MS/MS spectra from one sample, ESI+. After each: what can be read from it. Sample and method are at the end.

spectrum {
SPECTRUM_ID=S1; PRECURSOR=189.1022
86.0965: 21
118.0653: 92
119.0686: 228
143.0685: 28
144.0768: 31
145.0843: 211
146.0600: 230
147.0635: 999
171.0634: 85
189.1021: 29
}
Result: Likely siloxane background ion. (p = 0.95). RT = 1.0 min

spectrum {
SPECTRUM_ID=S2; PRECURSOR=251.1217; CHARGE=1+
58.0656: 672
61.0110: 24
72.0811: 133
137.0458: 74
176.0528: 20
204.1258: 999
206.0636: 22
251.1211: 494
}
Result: Formula candidates: C13H19N2OS+ (score 0.69, explains 93%). If right, neutral C13H18N2OS, [M+H]+. If C13H19N2OS+: peaks explained: 72.0811 C4H10N+, 58.0656 C3H8N+. RT = 1.0 min

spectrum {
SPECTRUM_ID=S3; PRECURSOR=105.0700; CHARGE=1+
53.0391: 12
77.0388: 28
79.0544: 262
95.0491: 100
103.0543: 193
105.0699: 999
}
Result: Ion formula C8H9+; adduct and structure open. RT = 1.0 min

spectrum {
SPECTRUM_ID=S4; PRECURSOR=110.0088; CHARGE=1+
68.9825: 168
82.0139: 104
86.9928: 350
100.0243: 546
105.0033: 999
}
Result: Likely magnesium adduct ion: MgC3H4NO2+. (p = 0.97). RT = 1.0 min

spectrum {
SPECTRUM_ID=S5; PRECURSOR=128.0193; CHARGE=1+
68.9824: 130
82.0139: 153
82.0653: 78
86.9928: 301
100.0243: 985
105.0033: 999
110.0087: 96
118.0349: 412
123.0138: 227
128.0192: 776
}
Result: Likely magnesium adduct ion: MgC3H6NO3+. (p = 0.73). RT = 1.0 min

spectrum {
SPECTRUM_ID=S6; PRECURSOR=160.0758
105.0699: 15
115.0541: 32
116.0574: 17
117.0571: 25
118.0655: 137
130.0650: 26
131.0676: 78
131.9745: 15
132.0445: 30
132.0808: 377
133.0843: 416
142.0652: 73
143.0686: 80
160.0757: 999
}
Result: Likely formula C10H9NO ([M+H]+, ion C10H10NO+). (p = 0.73). RT = 1.0 min.
Peak formulas, by exact mass: 115.0541 = C9H7+ | 118.0655 = C8H8N+ | 130.0650 = C9H8N+ | 132.0445 = C8H6NO+ | 132.0808 = C9H10N+ | 142.0652 = C10H8N+ | 160.0757 = C10H10NO+ (precursor)

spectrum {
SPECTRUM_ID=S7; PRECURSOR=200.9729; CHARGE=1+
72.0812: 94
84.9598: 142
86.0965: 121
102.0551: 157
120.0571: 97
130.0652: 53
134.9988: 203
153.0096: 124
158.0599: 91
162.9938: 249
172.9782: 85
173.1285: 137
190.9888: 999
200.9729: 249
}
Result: Likely calcium adduct ion: CaC8H3NO3+. A better scan would help confirm this. (p = 0.91). RT = 1.0 min

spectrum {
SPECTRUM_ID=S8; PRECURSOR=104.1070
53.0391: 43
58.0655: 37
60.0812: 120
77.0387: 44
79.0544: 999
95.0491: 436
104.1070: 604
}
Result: Ion formula C5H14NO+; adduct and structure open. RT = 1.0 min

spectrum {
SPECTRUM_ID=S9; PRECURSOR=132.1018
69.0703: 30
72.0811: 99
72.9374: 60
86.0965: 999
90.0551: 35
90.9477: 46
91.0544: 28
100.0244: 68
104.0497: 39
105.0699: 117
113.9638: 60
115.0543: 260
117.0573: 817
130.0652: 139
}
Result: Likely formula C6H13NO2 ([M+H]+, ion C6H14NO2+). RT = 1.0 min

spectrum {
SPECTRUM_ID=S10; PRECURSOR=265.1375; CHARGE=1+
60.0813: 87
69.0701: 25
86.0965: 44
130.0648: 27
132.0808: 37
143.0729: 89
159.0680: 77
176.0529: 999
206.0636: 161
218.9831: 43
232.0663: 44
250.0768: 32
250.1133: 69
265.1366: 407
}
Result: Formula candidates: C14H21N2OS+ (score 0.24, explains 82%). Losses from the precursor: C3H9N to 206.0636. Low-mass fragments fit 60.0813 C3H10N+. RT = 1.0 min

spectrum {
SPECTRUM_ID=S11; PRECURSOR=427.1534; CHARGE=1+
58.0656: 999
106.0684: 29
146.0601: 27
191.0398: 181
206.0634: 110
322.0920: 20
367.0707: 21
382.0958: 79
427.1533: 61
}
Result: Best ion formula, uncertain: C19H27N2O7S+. (p = 0.53). RT = 1.0 min.
Peak formulas, by exact mass: 58.0656 = C3H8N+ | 191.0398 = C10H9NOS+• | 206.0634 = C11H12NOS+ | 382.0958 = C17H20NO7S+ | 427.1533 = C19H27N2O7S+ (precursor)

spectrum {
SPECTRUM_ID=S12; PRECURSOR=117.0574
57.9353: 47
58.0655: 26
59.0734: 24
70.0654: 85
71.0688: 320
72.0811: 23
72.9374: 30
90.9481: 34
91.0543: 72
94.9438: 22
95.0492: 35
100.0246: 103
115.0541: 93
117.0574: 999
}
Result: Unknown. RT = 1.1 min

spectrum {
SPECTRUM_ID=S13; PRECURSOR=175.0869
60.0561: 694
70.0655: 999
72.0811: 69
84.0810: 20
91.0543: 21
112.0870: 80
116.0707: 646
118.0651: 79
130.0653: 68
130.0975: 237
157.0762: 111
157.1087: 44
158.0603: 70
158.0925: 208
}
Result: Best ion formula, uncertain: C10H11N2O+. A better scan would help confirm this. RT = 1.1 min

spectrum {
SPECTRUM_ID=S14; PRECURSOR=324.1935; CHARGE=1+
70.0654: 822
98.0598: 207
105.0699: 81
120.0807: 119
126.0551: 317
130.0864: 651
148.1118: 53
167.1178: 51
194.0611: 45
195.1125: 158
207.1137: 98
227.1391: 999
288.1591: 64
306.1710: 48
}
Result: Low-mass fragments fit 167.1178 C9H15N2O+, 148.1118 C10H14N+, 130.0864 C6H12NO2+, 126.0551 C6H8NO2+, 120.0807 C8H10N+, 105.0699 C8H9+, 98.0598 C5H8NO+, 70.0654 C4H8N+. RT = 1.1 min

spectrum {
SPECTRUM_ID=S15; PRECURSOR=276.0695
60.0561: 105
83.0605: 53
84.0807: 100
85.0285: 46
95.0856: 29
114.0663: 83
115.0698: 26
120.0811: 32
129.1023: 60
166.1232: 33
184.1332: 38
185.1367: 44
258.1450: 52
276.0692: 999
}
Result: Low-mass fragments fit 120.0811 C8H10N+, 114.0663 C4H8N3O+, 95.0856 C7H11+, 85.0285 C4H5O2+, 84.0807 C5H10N+, 83.0605 C4H7N2+. RT = 1.1 min

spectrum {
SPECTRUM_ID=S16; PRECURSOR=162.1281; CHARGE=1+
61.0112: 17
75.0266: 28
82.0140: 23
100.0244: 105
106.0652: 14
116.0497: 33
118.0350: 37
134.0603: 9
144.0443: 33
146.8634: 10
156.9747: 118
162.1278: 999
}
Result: Losses from the precursor: C4H8 to 106.0652. Low-mass fragments fit 106.0652 C7H8N+. RT = 1.1 min

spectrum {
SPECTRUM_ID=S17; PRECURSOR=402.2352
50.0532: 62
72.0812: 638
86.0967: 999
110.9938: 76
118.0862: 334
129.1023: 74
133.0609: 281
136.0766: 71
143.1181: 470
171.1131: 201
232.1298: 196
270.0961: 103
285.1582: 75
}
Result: Best ion formula, uncertain: C17H32N5O6+. (p = 0.66). RT = 1.1 min.
Peak formulas, by exact mass: 72.0812 = C4H10N+ | 86.0967 = C5H12N+ | 118.0862 = C5H12NO2+ | 129.1023 = C6H13N2O+ | 133.0609 = C4H9N2O3+ | 136.0766 = C8H10NO+ | 143.1181 = C7H15N2O+ | 171.1131 = C8H15N2O2+ | 232.1298 = C9H18N3O4+ | 270.0961 = C10H14N4O5+•
Possible structures for C17H31N5O6 [M+H]+ (probability): CCC(C)C(NC(=O)CNC(=O)CNC(=O)CN)C(=O)NC(C(=O)O)C(C)C (in silico): 0.08 | CC(C)CC(NC(=O)CN)C(=O)NCC(=O)NCC(=O)NC(C(=O)O)C(C)C: 0.04 | something else: 0.88

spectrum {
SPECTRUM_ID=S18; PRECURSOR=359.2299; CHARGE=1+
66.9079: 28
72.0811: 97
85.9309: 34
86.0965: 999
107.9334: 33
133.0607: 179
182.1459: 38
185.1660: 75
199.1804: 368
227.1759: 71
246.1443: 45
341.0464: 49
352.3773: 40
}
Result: Tentatively Ile-Leu-Asn, CCC(C)C(N)C(=O)NC(CC(C)C)C(=O)NC(CC(N)=O)C(=O)O or a related isomer (C16H30N4O5, [M+H]+). (p = 0.51). RT = 1.1 min.
Peak formulas, by exact mass: 72.0811 = C4H10N+ | 86.0965 = C5H12N+ | 133.0607 = C4H9N2O3+ | 199.1804 = C11H23N2O+ | 227.1759 = C12H23N2O2+ | 246.1443 = C10H20N3O4+
Possible structures for C16H30N4O5 [M+H]+ (probability): Ile-Leu-Asn, CCC(C)C(N)C(=O)NC(CC(C)C)C(=O)NC(CC(N)=O)C(=O)O: 0.11 | Leu-Leu-Asn, CC(C)CC(N)C(=O)NC(CC(C)C)C(=O)NC(CC(N)=O)C(=O)O: 0.06 | Leu-Ile-Asn, CCC(C)C(NC(=O)C(N)CC(C)C)C(=O)NC(CC(N)=O)C(=O)O: 0.05 | Ile-Ile-Asn, CCC(C)C(N)C(=O)NC(C(=O)NC(CC(N)=O)C(=O)O)C(C)CC: 0.05 | something else: 0.73

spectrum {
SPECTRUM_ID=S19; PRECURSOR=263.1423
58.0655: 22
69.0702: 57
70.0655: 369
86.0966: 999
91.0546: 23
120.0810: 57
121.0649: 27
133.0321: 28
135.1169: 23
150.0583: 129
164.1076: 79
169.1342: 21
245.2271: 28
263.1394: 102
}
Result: Likely formula C11H22N2O3S ([M+H]+, ion C11H23N2O3S+). (p = 0.92). RT = 1.2 min.
Peak formulas, by exact mass: 69.0702 = C5H9+ | 70.0655 = C4H8N+ | 86.0966 = C5H12N+ | 120.0810 = C8H10N+ | 150.0583 = C5H12NO2S+ | 164.1076 = C10H14NO+ | 263.1394 = C11H23N2O3S+ (precursor)
Possible structures for C11H22N2O3S [M+H]+ (probability): Leu-met, CSCCC(NC(=O)C(N)CC(C)C)C(=O)O: 0.17 | H-Ile-Met-OH, CCC(C)C(N)C(=O)NC(CCSC)C(=O)O: 0.07 | something else: 0.76

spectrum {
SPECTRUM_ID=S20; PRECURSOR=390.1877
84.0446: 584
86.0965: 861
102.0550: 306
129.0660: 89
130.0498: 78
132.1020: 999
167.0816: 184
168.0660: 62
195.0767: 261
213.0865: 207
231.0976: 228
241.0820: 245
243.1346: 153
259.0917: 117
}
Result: Tentatively Glu-Glu-Leu, CC(C)CC(NC(=O)C(CCC(=O)O)NC(=O)C(N)CCC(=O)O)C(=O)O or a related isomer (C16H27N3O8, [M+H]+). (p = 0.52). RT = 1.2 min.
Peak formulas, by exact mass: 84.0446 = C4H6NO+ | 86.0965 = C5H12N+ | 102.0550 = C4H8NO2+ | 129.0660 = C5H9N2O2+ | 130.0498 = C5H8NO3+ | 132.1020 = C6H14NO2+ | 167.0816 = C8H11N2O2+ | 168.0660 = C8H10NO3+ | 195.0767 = C9H11N2O3+ | 213.0865 = C9H13N2O4+ | 231.0976 = C9H15N2O5+ | 241.0820 = C10H13N2O5+ | 243.1346 = C11H19N2O4+ | 259.0917 = C10H15N2O6+
Possible structures for C16H27N3O8 [M+H]+ (probability): Glu-Glu-Leu, CC(C)CC(NC(=O)C(CCC(=O)O)NC(=O)C(N)CCC(=O)O)C(=O)O: 0.34 | Glu-Glu-Ile, CCC(C)C(NC(=O)C(CCC(=O)O)NC(=O)C(N)CCC(=O)O)C(=O)O: 0.10 | something else: 0.56

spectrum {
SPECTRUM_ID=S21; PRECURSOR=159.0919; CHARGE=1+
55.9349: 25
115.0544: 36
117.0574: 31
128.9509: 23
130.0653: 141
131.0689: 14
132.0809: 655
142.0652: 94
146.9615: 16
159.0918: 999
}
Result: Likely formula C10H10N2 ([M+H]+, ion C10H11N2+). (p = 0.81). RT = 1.2 min.
Peak formulas, by exact mass: 115.0544 = C9H7+ | 130.0653 = C9H8N+ | 132.0809 = C9H10N+ | 142.0652 = C10H8N+ | 159.0918 = C10H11N2+ (precursor)
Possible structures for C10H10N2 [M+H]+ (probability): 1,2,3,4-tetrahydropyrrolo[2,3-b]indole, c1ccc2c3c([nH]c2c1)NCC3: 0.15 | something else: 0.85

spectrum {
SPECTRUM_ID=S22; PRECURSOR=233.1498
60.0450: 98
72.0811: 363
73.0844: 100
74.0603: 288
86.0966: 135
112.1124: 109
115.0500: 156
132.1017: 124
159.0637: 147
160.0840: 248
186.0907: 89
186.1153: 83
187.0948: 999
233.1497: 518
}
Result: Best ion formula, uncertain: C10H21N2O4+. Class: Carboxylic acids and derivatives. (p = 0.79). RT = 1.2 min.
Peak formulas, by exact mass: 60.0450 = C2H6NO+ | 72.0811 = C4H10N+ | 74.0603 = C3H8NO+ | 86.0966 = C5H12N+ | 112.1124 = C7H14N+ | 115.0500 = C4H7N2O2+ | 132.1017 = C6H14NO2+ | 233.1497 = C10H21N2O4+ (precursor)

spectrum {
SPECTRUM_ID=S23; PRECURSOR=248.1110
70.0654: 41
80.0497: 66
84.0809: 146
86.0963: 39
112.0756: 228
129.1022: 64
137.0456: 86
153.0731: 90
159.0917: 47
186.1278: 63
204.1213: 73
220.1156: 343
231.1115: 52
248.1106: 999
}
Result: Best ion formula, uncertain: C13H15N2O3+. The selected precursor is its M+1 isotope peak. RT = 1.2 min

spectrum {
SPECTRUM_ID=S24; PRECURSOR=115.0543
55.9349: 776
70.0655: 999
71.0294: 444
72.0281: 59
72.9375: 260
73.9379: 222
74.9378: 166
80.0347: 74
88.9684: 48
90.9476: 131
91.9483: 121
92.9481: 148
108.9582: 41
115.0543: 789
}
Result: Likely inorganic or metal-containing ion. (p = 0.80). RT = 1.2 min

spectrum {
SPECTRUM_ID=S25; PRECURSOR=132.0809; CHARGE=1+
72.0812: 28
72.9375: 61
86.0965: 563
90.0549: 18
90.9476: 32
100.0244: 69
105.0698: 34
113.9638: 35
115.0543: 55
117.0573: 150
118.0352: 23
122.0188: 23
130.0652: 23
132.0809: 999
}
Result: Ion formula C9H10N+; adduct and structure open. RT = 1.2 min

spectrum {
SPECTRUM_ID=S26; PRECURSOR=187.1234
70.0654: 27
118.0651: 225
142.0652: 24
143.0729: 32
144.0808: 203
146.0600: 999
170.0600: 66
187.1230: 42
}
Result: Ion formula C12H15N2+; adduct and structure open. Some main peaks are unassigned, so the spectrum may be mixed. RT = 1.2 min

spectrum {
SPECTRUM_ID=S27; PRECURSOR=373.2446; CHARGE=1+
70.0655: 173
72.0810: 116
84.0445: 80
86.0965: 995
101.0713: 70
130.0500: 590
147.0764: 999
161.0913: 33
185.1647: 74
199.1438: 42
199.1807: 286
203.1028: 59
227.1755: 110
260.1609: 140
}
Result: Tentatively Ile-Ile-Gln, CCC(C)C(N)C(=O)NC(C(=O)NC(CCC(N)=O)C(=O)O)C(C)CC or a related isomer (C17H32N4O5, [M+H]+). (p = 0.52). RT = 1.2 min.
Peak formulas, by exact mass: 70.0655 = C4H8N+ | 72.0810 = C4H10N+ | 84.0445 = C4H6NO+ | 86.0965 = C5H12N+ | 101.0713 = C4H9N2O+ | 130.0500 = C5H8NO3+ | 147.0764 = C5H11N2O3+ | 185.1647 = C10H21N2O+ | 199.1438 = C10H19N2O2+ | 199.1807 = C11H23N2O+ | 203.1028 = C8H15N2O4+ | 227.1755 = C12H23N2O2+ | 260.1609 = C11H22N3O4+
Possible structures for C17H32N4O5 [M+H]+ (probability): Ile-Ile-Gln, CCC(C)C(N)C(=O)NC(C(=O)NC(CCC(N)=O)C(=O)O)C(C)CC: 0.12 | Ile-Leu-Gln, CCC(C)C(N)C(=O)NC(CC(C)C)C(=O)NC(CCC(N)=O)C(=O)O: 0.04 | Leu-Leu-Gln, CC(C)CC(N)C(=O)NC(CC(C)C)C(=O)NC(CCC(N)=O)C(=O)O: 0.03 | something else: 0.81

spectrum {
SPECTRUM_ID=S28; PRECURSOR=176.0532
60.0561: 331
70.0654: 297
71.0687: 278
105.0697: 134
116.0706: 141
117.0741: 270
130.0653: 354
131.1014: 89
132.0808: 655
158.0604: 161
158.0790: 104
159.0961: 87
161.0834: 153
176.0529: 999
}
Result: Low-mass fragments fit 130.0653 C9H8N+. RT = 1.2 min

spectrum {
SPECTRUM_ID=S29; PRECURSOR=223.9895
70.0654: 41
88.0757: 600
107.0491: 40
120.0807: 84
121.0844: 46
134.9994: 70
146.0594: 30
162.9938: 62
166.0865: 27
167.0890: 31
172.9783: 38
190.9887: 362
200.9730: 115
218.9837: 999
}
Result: Likely metal adduct ion. (p = 0.58). RT = 1.2 min

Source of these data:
Source given for the study: environmental samples
Instrument: Q Exactive
Preparation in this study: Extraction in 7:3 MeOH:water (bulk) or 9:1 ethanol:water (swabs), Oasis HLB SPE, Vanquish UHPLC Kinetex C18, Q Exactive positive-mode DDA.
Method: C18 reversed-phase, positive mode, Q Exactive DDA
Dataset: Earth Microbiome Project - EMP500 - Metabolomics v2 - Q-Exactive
